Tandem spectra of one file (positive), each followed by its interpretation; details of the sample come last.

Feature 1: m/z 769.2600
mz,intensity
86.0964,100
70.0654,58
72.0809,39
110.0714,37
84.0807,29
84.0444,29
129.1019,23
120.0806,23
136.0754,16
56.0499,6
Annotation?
Not annotated. Retention 2.7 min.

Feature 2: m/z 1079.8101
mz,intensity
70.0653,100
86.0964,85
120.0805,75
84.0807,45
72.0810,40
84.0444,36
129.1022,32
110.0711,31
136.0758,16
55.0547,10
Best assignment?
Not annotated. Retention 2.5 min.

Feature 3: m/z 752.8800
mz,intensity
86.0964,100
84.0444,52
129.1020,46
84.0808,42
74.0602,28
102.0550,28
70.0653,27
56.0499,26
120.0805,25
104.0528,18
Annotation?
Unassigned. Retention 2.4 min.

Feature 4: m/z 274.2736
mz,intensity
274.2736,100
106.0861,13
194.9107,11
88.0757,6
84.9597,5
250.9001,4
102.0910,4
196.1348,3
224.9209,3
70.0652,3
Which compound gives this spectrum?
[M+H]+ of C16H35NO2; a weak lead is Lauryldiethanolamine, CCCCCCCCCCCCN(CCO)CCO or something close to it. Retention 14.9 min.

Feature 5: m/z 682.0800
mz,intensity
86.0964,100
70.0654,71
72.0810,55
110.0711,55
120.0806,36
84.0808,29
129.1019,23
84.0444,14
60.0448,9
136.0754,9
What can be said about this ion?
No confident match or formula. Retention 2.7 min.

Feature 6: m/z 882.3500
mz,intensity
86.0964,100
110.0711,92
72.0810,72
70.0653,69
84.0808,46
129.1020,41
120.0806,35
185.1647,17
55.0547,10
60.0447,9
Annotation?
No annotation. Retention 2.5 min.

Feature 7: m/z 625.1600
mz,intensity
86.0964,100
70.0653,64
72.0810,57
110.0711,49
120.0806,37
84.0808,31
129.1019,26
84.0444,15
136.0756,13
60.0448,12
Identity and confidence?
Tentative formulas, best first: C18H34N4O18P+, score 0.14. Retention 2.5 min.

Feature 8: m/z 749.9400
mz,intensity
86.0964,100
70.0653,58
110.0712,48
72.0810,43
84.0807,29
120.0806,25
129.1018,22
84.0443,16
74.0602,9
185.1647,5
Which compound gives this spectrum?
Unknown. Retention 3.0 min.

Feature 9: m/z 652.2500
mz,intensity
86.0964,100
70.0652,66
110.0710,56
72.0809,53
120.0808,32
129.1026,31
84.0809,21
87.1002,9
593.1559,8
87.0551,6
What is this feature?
No annotation. Retention 3.0 min.

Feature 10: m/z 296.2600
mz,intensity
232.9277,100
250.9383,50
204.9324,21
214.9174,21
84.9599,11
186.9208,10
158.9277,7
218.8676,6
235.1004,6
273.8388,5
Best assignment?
Reads as inorganic or metal-containing ion. Confidence 0.80. Retention 2.8 min.

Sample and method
MS platform: Q Exactive
Run type: blank
Dataset: ABX 3D Mouse Plates 22-28
